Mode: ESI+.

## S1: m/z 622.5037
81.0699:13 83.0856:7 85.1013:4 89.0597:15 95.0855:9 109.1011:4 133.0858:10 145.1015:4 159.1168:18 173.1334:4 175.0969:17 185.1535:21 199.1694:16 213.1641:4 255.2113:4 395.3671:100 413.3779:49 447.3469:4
By mass alone: 159.1168 C12H15+, 95.0855 C7H11+, 89.0597 C4H9O2+, 83.0856 C6H11+, 81.0699 C6H9+. Retention time: 6.4 min.

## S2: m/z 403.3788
83.0858:4[C6H11+] 85.1013:24[C6H13+] 89.0598:100 95.0855:1 97.1013:5[C7H13+] 99.1168:1 107.0702:4 111.1170:1 117.0911:3 133.0858:19 151.0967:37[C6H15O4+] 312.2989:1 314.3030:3
[M+H]+ of C24H50O4; a weak lead is 2-[2-(2-octadecoxyethoxy)ethoxy]ethanol, CCCCCCCCCCCCCCCCCCOCCOCCOCCO or something close to it. Class: Organooxygen compounds. Retention time: 6.3 min.
Ranked candidates for C24H50O4 [M+H]+: 2-[2-(2-octadecoxyethoxy)ethoxy]ethanol, CCCCCCCCCCCCCCCCCCOCCOCCOCCO, p=0.59; CC(C)CCCCCCCCCCCCCCCOCCOCCOCCO (in silico), p=0.04; none of these, p=0.37

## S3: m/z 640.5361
83.0857:5[C6H11+] 85.1013:18[C6H13+] 87.0442:5[C4H7O2+] 89.0598:100 97.1012:8[C7H13+] 99.1168:2 111.1169:5[C8H15+] 117.0910:7[C6H13O2+] 133.0860:58 177.1122:20 221.1388:4 283.1745:2 341.3416:5[C22H45O2+] 371.2276:6[C16H35O9+] 385.3681:3 447.3484:2 623.5091:10[C34H71O9+ loss of NH3] 640.5360:4[precursor]
[M+NH4]+ of C34H70O9; a weak lead is CCCCCCCCCCCCCCCCCCOCCOCCOCCOCCOCCOCCOCCOCCO or something close to it. Class: Organooxygen compounds. Retention time: 6.3 min.
Ranked candidates for C34H70O9 [M+NH4]+: CCCCCCCCCCCCCCCCCCOCCOCCOCCOCCOCCOCCOCCOCCO, p=0.63; none of these, p=0.37

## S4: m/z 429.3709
81.0701:10[C6H9+] 83.0857:4[C6H11+] 95.0856:10[C7H11+] 97.1012:5[C7H13+] 99.0441:5[C5H7O2+] 107.0855:4[C8H11+] 109.1012:6[C8H13+] 121.1013:3[C9H13+] 123.1170:4[C9H15+] 135.1168:5[C10H15+] 145.1010:4[C11H13+] 147.1169:4[C11H15+] 157.1015:6[C12H13+] 159.1165:6[C12H15+] 175.1115:8[C12H15O+] 393.3518:9[C29H45+ loss of 2 H2O] 411.3621:19[C29H47O+ loss of H2O] 429.3727:100[precursor]
[M+H]+ of C29H48O2; a weak lead is CCC(CCC(C)C1CCC2C3C(=O)C=C4CC(O)CCC4(C)C3CCC12C)C(C)C or something close to it. Class: Steroids and steroid derivatives. Retention time: 6.3 min.
Ranked candidates for C29H48O2 [M+H]+: CCC(CCC(C)C1CCC2C3C(=O)C=C4CC(O)CCC4(C)C3CCC12C)C(C)C, p=0.24; 6alpha-hydroxystigmast-4-en-3-one, CCC(CCC(C)C1CCC2C3CC(O)C4=CC(=O)CCC4(C)C3CCC12C)C(C)C, p=0.10; CCC(CCC(C)C1CCC2C3C(C=O)=C4CC(O)CCC4(C)C3CCC12C)C(C)C, p=0.05; none of these, p=0.61

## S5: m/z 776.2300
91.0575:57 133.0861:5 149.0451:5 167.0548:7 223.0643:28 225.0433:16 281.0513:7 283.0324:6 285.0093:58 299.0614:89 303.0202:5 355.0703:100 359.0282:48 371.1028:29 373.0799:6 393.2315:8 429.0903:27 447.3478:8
Reads as siloxane background ion. Retention time: 6.4 min.

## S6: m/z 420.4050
83.0857:3 85.1014:16[C6H13+] 89.0598:100 97.1013:4 99.1169:2 107.0704:6[C4H11O3+] 111.1170:2 113.1326:1 133.0860:27 149.0235:2 151.0966:68[C6H15O4+] 341.3414:1 403.3784:16[C24H51O4+ loss of NH3]
[M+NH4]+ of C24H50O4; a weak lead is 2-[2-(2-octadecoxyethoxy)ethoxy]ethanol, CCCCCCCCCCCCCCCCCCOCCOCCOCCO or something close to it. Class: Organooxygen compounds. Retention time: 6.3 min.
Ranked candidates for C24H50O4 [M+NH4]+: 2-[2-(2-octadecoxyethoxy)ethoxy]ethanol, CCCCCCCCCCCCCCCCCCOCCOCCOCCO, p=0.66; CC(C)CCCCCCCCCCCCCCCOCCOCCOCCO (in silico), p=0.03; none of these, p=0.31

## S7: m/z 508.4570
83.0857:4[C6H11+] 85.1013:18[C6H13+] 87.0442:2 89.0598:100 97.1013:6[C7H13+] 99.1168:2 107.0700:2 111.1168:3 117.0910:3 133.0860:61 151.0965:4[C6H15O4+] 177.1122:12 195.1229:3 221.1383:2 239.1490:25[C10H23O6+] 341.3415:4 447.3459:2 491.4306:30[C28H59O6+ loss of NH3]
[M+NH4]+ of C28H58O6; a weak lead is 2-[2-[2-[2-(2-octadecoxyethoxy)ethoxy]ethoxy]ethoxy]ethanol, CCCCCCCCCCCCCCCCCCOCCOCCOCCOCCOCCO or something close to it. Class: Organooxygen compounds. Retention time: 6.3 min.
Ranked candidates for C28H58O6 [M+NH4]+: 2-[2-[2-[2-(2-octadecoxyethoxy)ethoxy]ethoxy]ethoxy]ethanol, CCCCCCCCCCCCCCCCCCOCCOCCOCCOCCOCCO, p=0.60; none of these, p=0.40

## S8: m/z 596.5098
83.0857:5[C6H11+] 85.1013:18[C6H13+] 87.0442:4 89.0598:100 97.1013:8[C7H13+] 99.1169:2 111.1169:4[C8H15+] 117.0911:5[C6H13O2+] 133.0860:58 177.1122:19 221.1386:3 239.1490:2 283.1741:2 327.2012:10[C14H31O8+] 341.3417:5 385.3674:3 447.3478:2 579.4840:13[C32H67O8+ loss of NH3]
[M+NH4]+ of C32H66O8; a weak lead is CCCCCCCCCCCCCCCCCCOCCOCCOCCOCCOCCOCCOCCO or something close to it. Class: Organooxygen compounds. Retention time: 6.3 min.
Ranked candidates for C32H66O8 [M+NH4]+: CCCCCCCCCCCCCCCCCCOCCOCCOCCOCCOCCOCCOCCO, p=0.66; none of these, p=0.34

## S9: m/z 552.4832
83.0857:4[C6H11+] 85.1013:18[C6H13+] 87.0442:3 89.0598:100 97.1013:7[C7H13+] 99.1169:2 111.1169:3 117.0910:3 133.0860:51 177.1122:16 195.1228:2 221.1385:2 239.1495:2 283.1748:13[C12H27O7+] 341.3416:4 385.3672:2 447.3464:2 535.4569:17[C30H63O7+ loss of NH3]
[M+NH4]+ of C30H62O7; a weak lead is CCCCCCCCCCCCCCCCCCOCCOCCOCCOCCOCCOCCO or something close to it. Class: Organooxygen compounds. Retention time: 6.3 min.
Ranked candidates for C30H62O7 [M+NH4]+: CCCCCCCCCCCCCCCCCCOCCOCCOCCOCCOCCOCCO, p=0.65; none of these, p=0.35

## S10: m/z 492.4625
83.0858:3 85.1014:19[C6H13+] 89.0598:98 97.1014:7[C7H13+] 101.0597:2 107.0703:9[C4H11O3+] 111.1172:3 133.0860:44 151.0968:9[C6H15O4+] 177.1128:12 195.1228:44[C8H19O5+] 307.1088:4 363.1716:10 419.2335:6 447.3482:6 447.4048:100[C26H55O5+ loss of C2H7N] 451.3574:8 492.4576:38[precursor]
[M+NH4]+ of C28H58O5; a weak lead is 2-[2-[2-(2-icosoxyethoxy)ethoxy]ethoxy]ethanol, CCCCCCCCCCCCCCCCCCCCOCCOCCOCCOCCO or something close to it. Retention time: 6.3 min.
Ranked candidates for C28H58O5 [M+NH4]+: 2-[2-[2-(2-icosoxyethoxy)ethoxy]ethoxy]ethanol, CCCCCCCCCCCCCCCCCCCCOCCOCCOCCOCCO, p=0.52; CC(C)CCCC(C)CCCC(C)CCCC(C)CCOCCOCCOCCOCCO (in silico), p=0.03; none of these, p=0.45

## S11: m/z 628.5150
85.1014:30[C6H13+] 89.0598:100 121.0649:48[C8H9O+] 133.0860:72 135.0805:13[C9H11O+] 147.0805:14[C10H11O+] 149.0963:14[C10H13O+] 163.1117:9[C11H15O+] 165.0912:35[C10H13O2+] 177.1124:22 204.1748:9[C14H22N+] 209.1174:14[C12H17O3+] 222.1855:17[C14H24NO+] 291.2314:32[C19H31O2+] 302.1510:18 359.2069:48[C18H31O7+] 485.3475:69[C27H49O7+] 611.4898:8[C36H67O7+ loss of NH3]
[M+NH4]+ of C36H66O7; a weak lead is CCCCCCCCCCCCCCCCCCc1ccc(OCCOCCOCCOCCOCCOCCO)cc1 or something close to it. Retention time: 6.3 min.
Ranked candidates for C36H66O7 [M+NH4]+: CCCCCCCCCCCCCCCCCCc1ccc(OCCOCCOCCOCCOCCOCCO)cc1, p=0.32; none of these, p=0.68

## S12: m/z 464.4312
83.0857:3 85.1013:17[C6H13+] 87.0441:1 89.0598:100 97.1012:5[C7H13+] 99.1168:2 107.0703:6[C4H11O3+] 111.1171:3 113.1324:2 117.0913:1 125.1328:1 133.0860:43 151.0966:7[C6H15O4+] 177.1122:11 195.1228:40[C8H19O5+] 341.3416:3 447.3504:2 447.4043:44[C26H55O5+ loss of NH3]
[M+NH4]+ of C26H54O5; a weak lead is 2-[2-[2-(2-octadecoxyethoxy)ethoxy]ethoxy]ethanol, CCCCCCCCCCCCCCCCCCOCCOCCOCCOCCO or something close to it. Class: Organooxygen compounds. Retention time: 6.3 min.
Ranked candidates for C26H54O5 [M+NH4]+: 2-[2-[2-(2-octadecoxyethoxy)ethoxy]ethoxy]ethanol, CCCCCCCCCCCCCCCCCCOCCOCCOCCOCCO, p=0.69; none of these, p=0.31

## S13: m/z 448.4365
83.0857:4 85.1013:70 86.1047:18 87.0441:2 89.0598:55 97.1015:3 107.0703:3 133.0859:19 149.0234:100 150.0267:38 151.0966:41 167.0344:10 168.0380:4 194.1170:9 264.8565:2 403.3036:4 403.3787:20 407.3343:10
Neutral losses: C2H7N to 403.3787. By mass alone: 89.0598 C4H9O2+, 85.1013 C6H13+. Retention time: 6.3 min.

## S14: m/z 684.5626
83.0857:5[C6H11+] 85.1014:17[C6H13+] 87.0442:6[C4H7O2+] 89.0598:100 97.1012:7[C7H13+] 99.1169:3 111.1169:5[C8H15+] 117.0911:7[C6H13O2+] 131.0705:2 133.0860:57 177.1123:20 221.1387:4 341.3418:5[C22H45O2+] 385.3673:3 415.2539:3 447.3474:3 667.5354:7[C36H75O10+ loss of NH3] 684.5625:4[precursor]
[M+NH4]+ of C36H74O10; a weak lead is CCCCCCCCCCCCCCCCCCOCCOCCOCCOCCOCCOCCOCCOCCOCCO or something close to it. Class: Organooxygen compounds. Retention time: 6.2 min.
Ranked candidates for C36H74O10 [M+NH4]+: CCCCCCCCCCCCCCCCCCOCCOCCOCCOCCOCCOCCOCCOCCOCCO, p=0.54; none of these, p=0.46

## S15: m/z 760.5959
85.1013:22[C6H13+] 87.0443:12[C4H7O2+] 89.0598:100 121.0648:16[C8H9O+] 133.0860:75 135.0804:11[C9H11O+] 147.0807:11[C10H11O+] 149.0966:9[C10H13O+] 163.1120:7[C11H15O+] 165.0911:10[C10H13O2+] 177.1126:21 273.2210:7[C19H29O+] 291.2313:22[C19H31O2+] 417.3734:18[C28H49O2+] 447.3465:6 617.4269:24[C33H61O10+] 743.5687:9[C42H79O10+ loss of NH3] 760.5990:8[precursor]
Ion C42H82NO10+, likely [M+NH4]+ of C42H78O10; structure open. This scan alone may not settle the call. Retention time: 6.2 min.
Ranked candidates for C42H78O10 [M+NH4]+: CCCCCCCCCCCCCCCCCCc1ccc(OCCOCCOCCOCCOCCOCCOCCOCCOCCO)cc1, p=0.10; CCCCCCCCCc1cccc(CCCCCCCCC)c1OCCOCCOCCOCCOCCOCCOCCOCCOCCO, p=0.05; CCCCCCCCCc1ccc(OCCOCCOCCOCCOCCOCCOCCOCCOCCO)c(CCCCCCCCC)c1, p=0.05; none of these, p=0.80

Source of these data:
Source: Amycolatopsis
Instrument: Q-Exactive
Preparation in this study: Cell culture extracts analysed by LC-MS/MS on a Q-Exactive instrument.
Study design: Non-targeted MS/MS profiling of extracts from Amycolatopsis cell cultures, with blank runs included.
Material: cell culture extract
Method: Q-Exactive LC-MS/MS
Title: Amycolatopsis Extracts
